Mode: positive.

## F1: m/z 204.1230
[204.1228, 15] = C9H18NO4+ precursor|[188.1008, 6]|[187.0974, 100] = C9H15O4+|[169.0849, 69]|[169.0507, 4]|[161.0845, 3]|[151.0771, 4]|[141.0910, 11] = C8H13O2+|[131.0364, 3]|[124.0796, 6]|[123.0791, 32]|[105.0673, 5]|[95.0856, 8] = C7H11+|[81.0699, 9] = C6H9+
What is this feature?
Ion C9H18NO4+, likely [M+NH4]+ of C9H14O4; structure open. This scan alone may not settle the call. tR 2.1 min.
Chance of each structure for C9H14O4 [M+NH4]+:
  11% 5-(2-Methylpropyl)tetrahydro-2-oxo-3-furancarboxylic acid, CC(C)CC1CC(C(=O)O)C(=O)O1
  4% 5-Butyltetrahydro-2-oxo-3-furancarboxylic acid, CCCCC1CC(C(=O)O)C(=O)O1
  3% 3-(Carboxymethyl)-2,2-dimethylcyclobutanecarboxylic acid, CC1(C)C(CC(=O)O)CC1C(=O)O
  3% 4-butyl-5-oxooxolane-2-carboxylic acid, CCCCC1CC(C(=O)O)OC1=O
  79% other

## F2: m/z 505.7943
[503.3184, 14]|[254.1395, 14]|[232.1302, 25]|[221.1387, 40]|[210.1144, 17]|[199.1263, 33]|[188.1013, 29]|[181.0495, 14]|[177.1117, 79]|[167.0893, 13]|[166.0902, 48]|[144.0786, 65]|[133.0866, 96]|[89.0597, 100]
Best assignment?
By mass alone: 89.0597 C4H9O2+. Often a marker: 89.0597 (polyethylene glycol unit); isomers are possible. No formula scored well. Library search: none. tR 3.3 min.

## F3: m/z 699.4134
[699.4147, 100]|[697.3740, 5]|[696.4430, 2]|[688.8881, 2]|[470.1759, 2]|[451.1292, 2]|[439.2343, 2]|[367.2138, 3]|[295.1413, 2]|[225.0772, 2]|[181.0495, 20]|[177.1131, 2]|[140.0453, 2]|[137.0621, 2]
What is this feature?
By mass alone: 140.0453 C5H6N3O2+. No formula scored well. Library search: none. tR 3.3 min.

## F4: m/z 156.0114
[156.0117, 59] = C6H6NO2S+ precursor|[146.0631, 5]|[140.0522, 4]|[139.0742, 6]|[130.9975, 9]|[128.9852, 6]|[125.0949, 10]|[119.0829, 4]|[112.9897, 3]|[108.0449, 100] = C6H6NO+|[96.0419, 10]|[92.0494, 39] = C6H6N+|[92.0338, 6]
Identity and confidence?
Likely Sulfanilic acid, Nc1ccc(S(=O)(=O)O)cc1 (C6H7NO3S, [M+H-H2O]+). This scan alone may not settle the call. tR 2.5 min.
Chance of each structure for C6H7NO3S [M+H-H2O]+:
  80% Sulfanilic acid, Nc1ccc(S(=O)(=O)O)cc1
  20% other

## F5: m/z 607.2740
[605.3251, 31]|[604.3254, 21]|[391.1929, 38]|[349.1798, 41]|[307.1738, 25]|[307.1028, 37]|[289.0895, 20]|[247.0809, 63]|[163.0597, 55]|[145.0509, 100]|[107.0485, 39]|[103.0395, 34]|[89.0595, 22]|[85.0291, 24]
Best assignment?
By mass alone: 145.0509 C7H5N4+, 103.0395 C4H7O3+, 89.0595 C4H9O2+. Often a marker: 89.0595 (polyethylene glycol unit); isomers are possible. No formula scored well. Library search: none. tR 3.7 min.

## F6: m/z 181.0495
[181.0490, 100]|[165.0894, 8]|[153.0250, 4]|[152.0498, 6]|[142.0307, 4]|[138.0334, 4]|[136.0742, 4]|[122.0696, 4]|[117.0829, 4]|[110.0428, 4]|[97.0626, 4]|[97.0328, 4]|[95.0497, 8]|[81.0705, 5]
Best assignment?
Ion C9H9O4+, likely [M+H]+ of C9H8O4; structure open. tR 1.6 min.

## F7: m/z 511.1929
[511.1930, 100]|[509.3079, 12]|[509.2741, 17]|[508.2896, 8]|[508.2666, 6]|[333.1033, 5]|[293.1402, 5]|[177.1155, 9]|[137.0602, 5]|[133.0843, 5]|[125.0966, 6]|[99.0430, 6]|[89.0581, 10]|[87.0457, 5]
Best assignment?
Best ion formula, uncertain: C26H32NaO9+. This scan alone may not settle the call. tR 3.8 min.

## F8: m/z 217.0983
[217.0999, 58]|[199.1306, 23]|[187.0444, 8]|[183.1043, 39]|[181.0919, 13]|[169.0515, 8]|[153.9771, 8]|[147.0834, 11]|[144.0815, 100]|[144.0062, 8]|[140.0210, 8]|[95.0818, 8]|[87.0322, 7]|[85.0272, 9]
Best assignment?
No formula scored well. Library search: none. tR 1.6 min.

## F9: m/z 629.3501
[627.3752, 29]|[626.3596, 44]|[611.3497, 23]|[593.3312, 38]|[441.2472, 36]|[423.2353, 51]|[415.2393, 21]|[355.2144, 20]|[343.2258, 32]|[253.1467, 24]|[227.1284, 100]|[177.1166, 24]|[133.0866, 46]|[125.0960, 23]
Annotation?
By mass alone: 125.0960 C8H13O+. No formula scored well. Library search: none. tR 5.4 min.

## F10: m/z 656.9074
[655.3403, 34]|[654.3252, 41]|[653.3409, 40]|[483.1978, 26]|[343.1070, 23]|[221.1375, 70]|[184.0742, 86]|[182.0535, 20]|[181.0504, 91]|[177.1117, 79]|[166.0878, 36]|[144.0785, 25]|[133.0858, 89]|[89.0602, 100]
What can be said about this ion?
By mass alone: 89.0602 C4H9O2+. Often a marker: 89.0602 (polyethylene glycol unit); isomers are possible. No formula scored well. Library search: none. tR 3.5 min.

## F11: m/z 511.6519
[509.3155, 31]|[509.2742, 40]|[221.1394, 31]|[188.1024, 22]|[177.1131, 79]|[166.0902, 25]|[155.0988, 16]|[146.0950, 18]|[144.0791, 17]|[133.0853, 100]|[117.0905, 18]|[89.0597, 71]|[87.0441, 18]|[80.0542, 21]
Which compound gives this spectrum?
By mass alone: 89.0597 C4H9O2+, 87.0441 C4H7O2+. Often a marker: 89.0597 (polyethylene glycol unit); isomers are possible. No formula scored well. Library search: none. tR 3.7 min.

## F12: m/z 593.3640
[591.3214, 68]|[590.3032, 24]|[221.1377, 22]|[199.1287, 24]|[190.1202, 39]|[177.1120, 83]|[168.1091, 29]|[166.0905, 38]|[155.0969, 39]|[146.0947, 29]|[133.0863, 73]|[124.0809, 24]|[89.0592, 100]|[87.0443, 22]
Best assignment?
By mass alone: 87.0443 C4H7O2+. No formula scored well. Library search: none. tR 4.0 min.

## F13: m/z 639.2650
[316.1597, 8]|[315.1578, 54]|[298.1541, 13]|[297.1496, 64] = C19H21O3+|[280.1424, 30]|[279.1384, 100] = C19H19O2+|[241.0844, 5]|[237.0923, 13]|[226.0938, 3]|[225.0931, 16]|[212.0794, 7]|[211.0748, 38] = C14H11O2+|[163.0606, 5] = C6H11O5+|[145.0496, 7] = C6H9O4+
Identity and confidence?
Best ion formula, uncertain: C31H43O14+. This scan alone may not settle the call. tR 2.6 min.

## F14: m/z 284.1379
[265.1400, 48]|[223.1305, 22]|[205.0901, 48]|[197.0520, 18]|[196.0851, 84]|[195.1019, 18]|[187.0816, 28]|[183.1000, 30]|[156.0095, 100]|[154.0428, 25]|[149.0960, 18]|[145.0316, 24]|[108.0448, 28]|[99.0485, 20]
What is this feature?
By mass alone: 149.0960 C10H13O+, 108.0448 C6H6NO+. No formula scored well. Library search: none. tR 2.5 min.

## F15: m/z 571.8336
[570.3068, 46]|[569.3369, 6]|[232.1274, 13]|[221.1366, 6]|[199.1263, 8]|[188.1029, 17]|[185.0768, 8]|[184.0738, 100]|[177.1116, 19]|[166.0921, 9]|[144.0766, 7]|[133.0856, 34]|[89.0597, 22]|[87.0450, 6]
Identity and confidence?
By mass alone: 144.0766 C5H10N3O2+, 89.0597 C4H9O2+. Often a marker: 89.0597 (polyethylene glycol unit); isomers are possible. No formula scored well. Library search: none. tR 3.4 min.

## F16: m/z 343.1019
[343.1025, 18] = C15H19O9+ precursor|[341.1637, 18]|[325.0902, 24]|[323.1495, 11]|[265.0778, 16]|[243.0808, 8]|[224.1053, 9]|[199.0635, 11]|[183.1013, 9] = C10H15O3+|[181.0506, 100] = C9H9O4+|[155.0697, 12] = C8H11O3+|[140.0520, 7]|[137.0568, 13]|[99.0440, 10] = C5H7O2+
Identity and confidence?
Best ion formula, uncertain: C15H19O9+. This scan alone may not settle the call. tR 1.6 min.

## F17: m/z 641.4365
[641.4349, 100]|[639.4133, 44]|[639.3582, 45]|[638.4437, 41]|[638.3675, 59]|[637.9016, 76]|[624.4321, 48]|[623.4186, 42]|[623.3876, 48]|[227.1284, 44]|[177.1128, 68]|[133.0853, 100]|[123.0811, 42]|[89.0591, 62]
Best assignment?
By mass alone: 123.0811 C8H11O+. No formula scored well. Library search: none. tR 5.8 min.

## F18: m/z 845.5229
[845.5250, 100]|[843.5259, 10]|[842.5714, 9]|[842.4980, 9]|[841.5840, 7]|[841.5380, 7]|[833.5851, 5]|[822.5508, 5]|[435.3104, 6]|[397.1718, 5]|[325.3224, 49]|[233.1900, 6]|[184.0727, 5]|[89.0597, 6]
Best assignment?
By mass alone: 89.0597 C4H9O2+. No formula scored well. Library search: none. tR 5.9 min.

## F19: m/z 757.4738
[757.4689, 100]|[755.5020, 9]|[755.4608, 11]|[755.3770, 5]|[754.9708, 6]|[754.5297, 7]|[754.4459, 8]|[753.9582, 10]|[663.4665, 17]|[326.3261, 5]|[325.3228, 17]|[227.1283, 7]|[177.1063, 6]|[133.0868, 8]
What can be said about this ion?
No formula scored well. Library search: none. tR 5.9 min.

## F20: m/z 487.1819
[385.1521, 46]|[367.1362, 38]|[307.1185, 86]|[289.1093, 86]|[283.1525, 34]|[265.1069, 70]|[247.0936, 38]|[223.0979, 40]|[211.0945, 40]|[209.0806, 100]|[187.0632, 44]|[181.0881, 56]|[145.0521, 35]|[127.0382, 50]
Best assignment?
Losses from the precursor: C6H12O6 to 307.1185. No formula scored well. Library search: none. tR 2.2 min.

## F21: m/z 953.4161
[629.3151, 4]|[478.2168, 5]|[477.2121, 23] = C25H33O9+|[316.1631, 11]|[315.1600, 50] = C19H23O4+|[298.1526, 17]|[297.1488, 100] = C19H21O3+|[280.1416, 13]|[279.1379, 65] = C19H19O2+|[261.1272, 5] = C19H17O+|[251.1069, 10] = C17H15O2+|[237.0910, 13] = C16H13O2+|[223.0767, 12]|[211.0753, 8] = C14H11O2+
Best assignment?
Best ion formula, uncertain: C50H65O18+. tR 3.2 min.
Chance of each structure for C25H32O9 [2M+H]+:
  24% OCC1OC(OC2CCc3ccc(O)c(c3)-c3cc(ccc3O)CCC(O)C2)C(O)C(O)C1O
  76% other

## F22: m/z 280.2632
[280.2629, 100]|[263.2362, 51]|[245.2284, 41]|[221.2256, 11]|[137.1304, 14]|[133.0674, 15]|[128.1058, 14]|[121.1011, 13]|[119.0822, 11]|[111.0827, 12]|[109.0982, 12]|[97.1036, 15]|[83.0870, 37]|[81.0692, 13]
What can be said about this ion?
Best ion formula, uncertain: C18H34NO+. tR 5.5 min.

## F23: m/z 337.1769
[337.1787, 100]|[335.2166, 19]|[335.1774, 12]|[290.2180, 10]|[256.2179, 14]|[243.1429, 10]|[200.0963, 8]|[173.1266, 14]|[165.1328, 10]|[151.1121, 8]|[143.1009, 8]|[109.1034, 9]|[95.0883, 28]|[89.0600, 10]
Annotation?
The ion is C20H26NaO3+. Another ion of the same compound would help confirm this. tR 5.5 min.

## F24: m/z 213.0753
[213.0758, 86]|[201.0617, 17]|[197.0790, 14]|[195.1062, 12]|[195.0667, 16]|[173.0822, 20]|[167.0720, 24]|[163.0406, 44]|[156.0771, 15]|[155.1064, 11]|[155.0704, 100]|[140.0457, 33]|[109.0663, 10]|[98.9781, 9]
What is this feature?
Best ion formula, uncertain: C10H13O5+. tR 1.8 min.

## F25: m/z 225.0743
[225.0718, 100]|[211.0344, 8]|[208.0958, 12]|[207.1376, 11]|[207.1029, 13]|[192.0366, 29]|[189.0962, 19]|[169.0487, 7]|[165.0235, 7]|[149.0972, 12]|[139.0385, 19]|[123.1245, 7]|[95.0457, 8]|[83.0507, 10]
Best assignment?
No formula scored well. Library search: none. tR 1.6 min.

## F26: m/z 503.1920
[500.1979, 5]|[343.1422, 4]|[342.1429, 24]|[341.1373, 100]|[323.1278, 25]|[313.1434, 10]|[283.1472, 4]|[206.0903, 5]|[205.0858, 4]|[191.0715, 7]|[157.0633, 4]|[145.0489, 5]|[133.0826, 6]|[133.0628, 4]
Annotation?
Best ion formula, uncertain: C26H31O10+. tR 2.7 min.

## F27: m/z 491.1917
[330.1429, 9]|[329.1386, 49] = C19H21O5+|[313.1424, 7]|[312.1332, 18]|[311.1279, 100] = C19H19O4+|[295.1339, 7] = C19H19O3+|[293.1216, 10]|[269.1146, 5]|[267.1010, 7] = C17H15O3+|[241.0869, 9] = C15H13O3+|[225.0549, 10] = C14H9O3+|[215.1418, 4]|[211.0746, 4] = C14H11O2+|[151.0399, 5] = C8H7O3+
Identity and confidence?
Ion C25H31O10+, likely [M+H]+ of C25H30O10; structure open. tR 2.4 min.

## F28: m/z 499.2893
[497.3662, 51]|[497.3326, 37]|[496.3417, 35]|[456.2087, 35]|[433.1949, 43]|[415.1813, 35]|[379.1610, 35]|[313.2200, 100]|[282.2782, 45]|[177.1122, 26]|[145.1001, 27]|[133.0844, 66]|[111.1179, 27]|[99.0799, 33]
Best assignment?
Best ion formula, uncertain: C26H43O9+. This scan alone may not settle the call. Much of the strong signal is not assigned to this ion. tR 5.8 min.

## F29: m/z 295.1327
[295.1341, 100] = C19H19O3+ precursor|[278.1280, 7]|[277.1253, 34]|[267.1387, 13] = C18H19O2+|[252.1094, 9]|[251.1048, 41]|[239.1062, 11] = C16H15O2+|[225.0918, 60] = C15H13O2+|[142.0792, 7]|[135.0438, 68] = C8H7O2+|[131.0489, 10] = C9H7O+|[120.0582, 7]|[117.0736, 14]|[107.0484, 6] = C7H7O+
Annotation?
The ion is C19H19O3+. This scan alone may not settle the call. tR 1.8 min.
